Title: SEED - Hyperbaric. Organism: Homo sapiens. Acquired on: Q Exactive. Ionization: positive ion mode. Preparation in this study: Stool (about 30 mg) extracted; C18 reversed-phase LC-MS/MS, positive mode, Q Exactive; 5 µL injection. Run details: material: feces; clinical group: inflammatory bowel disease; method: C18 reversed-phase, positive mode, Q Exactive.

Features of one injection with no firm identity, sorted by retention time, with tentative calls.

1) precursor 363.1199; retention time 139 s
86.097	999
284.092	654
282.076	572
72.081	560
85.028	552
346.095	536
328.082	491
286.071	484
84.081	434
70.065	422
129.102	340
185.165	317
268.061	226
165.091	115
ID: Mass differences fit NH3 to 346.095, H2O + NH3 to 328.082. By mass alone: 165.091 C10H13O2+, 129.102 C6H13N2O+, 86.097 C5H12N+, 85.028 C4H5O2+, 84.081 C5H10N+, 72.081 C4H10N+, 70.065 C4H8N+. Possible markers: 86.097 (leucine or isoleucine immonium), 84.081 (lysine or pipecolate immonium), 70.065 (proline immonium).

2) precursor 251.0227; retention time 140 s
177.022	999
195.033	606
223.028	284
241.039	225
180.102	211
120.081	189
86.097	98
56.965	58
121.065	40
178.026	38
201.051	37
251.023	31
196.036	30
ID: Probably not a sample metabolite as such: calcium adduct ion, CaC10H11O5+.

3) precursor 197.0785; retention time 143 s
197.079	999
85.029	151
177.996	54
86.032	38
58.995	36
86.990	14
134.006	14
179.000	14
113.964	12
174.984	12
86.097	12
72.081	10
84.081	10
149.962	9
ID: By mass alone: 85.029 C4H5O2+.

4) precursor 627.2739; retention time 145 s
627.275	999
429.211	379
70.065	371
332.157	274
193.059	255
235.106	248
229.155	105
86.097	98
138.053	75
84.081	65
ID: By mass alone: 86.097 C5H12N+, 84.081 C5H10N+, 70.065 C4H8N+. Possible markers: 86.097 (leucine or isoleucine immonium), 84.081 (lysine or pipecolate immonium), 70.065 (proline immonium).

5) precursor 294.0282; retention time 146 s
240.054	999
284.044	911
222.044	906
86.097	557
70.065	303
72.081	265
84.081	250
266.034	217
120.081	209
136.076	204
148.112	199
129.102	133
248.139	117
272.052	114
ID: Mass differences fit CO to 266.034. By mass alone: 86.097 C5H12N+, 84.081 C5H10N+, 72.081 C4H10N+, 70.065 C4H8N+. Possible markers: 86.097 (leucine or isoleucine immonium), 84.081 (lysine or pipecolate immonium), 70.065 (proline immonium).

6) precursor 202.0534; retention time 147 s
188.038	999	C7H10NO3S+ (CH2 lost)
86.097	418	C5H12N+
131.975	199	C3H2NO3S+ (C5H10 lost)
72.081	119	C4H10N+
84.081	102	C5H10N+
84.960	88
202.054	88	C8H12NO3S+ precursor
155.974	85
184.134	80
162.007	76
70.065	67	C4H8N+
188.789	66
132.969	62
159.968	61
ID: Ion formula probably C8H12NO3S+.

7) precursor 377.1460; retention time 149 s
377.146	999	C17H21N4O6+ precursor
243.088	918	C12H11N4O2+
133.101	700	C10H13+
193.122	323	C12H17O2+
86.097	126	C5H12N+
69.034	126	C4H5O+
175.112	116	C12H15O+
244.092	90
172.087	85	C10H10N3+
84.081	84	C5H10N+
70.065	80	C4H8N+
99.044	78	C5H7O2+
57.034	74	C3H5O+
147.117	71	C11H15+
ID: Tentatively Riboflavin, Cc1cc2nc3c(=O)[nH]c(=O)nc-3n(CC(O)C(O)C(O)CO)c2cc1C (C17H20N4O6, [M+H]+). A better scan would help confirm this.
Ranked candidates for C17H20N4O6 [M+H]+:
Riboflavin, Cc1cc2nc3c(=O)[nH]c(=O)nc-3n(CC(O)C(O)C(O)CO)c2cc1C 64%
Cc1cc2nc3[nH]c(=O)n(CC(O)C(O)C(O)CO)c(=O)c3nc2cc1C 3%
none of these 33%

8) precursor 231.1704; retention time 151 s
86.097	999	C5H12N+
214.144	215	C11H20NO3+ (NH3 lost)
72.081	145	C4H10N+
196.134	135	C11H18NO2+ (H2O + NH3 lost)
69.070	46	C5H9+
62.061	46	C2H8NO+
188.014	45
231.171	31	C11H23N2O3+ precursor
208.955	28
70.065	27
ID: Ion C11H23N2O3+, likely [M+H]+ of C11H22N2O3; structure open.
Ranked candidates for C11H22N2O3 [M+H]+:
Valylleucine, CC(C)CC(NC(=O)C(N)C(C)C)C(=O)O 17%
ValylIsoleucine, CCC(C)C(NC(=O)C(N)C(C)C)C(=O)O 11%
none of these 72%
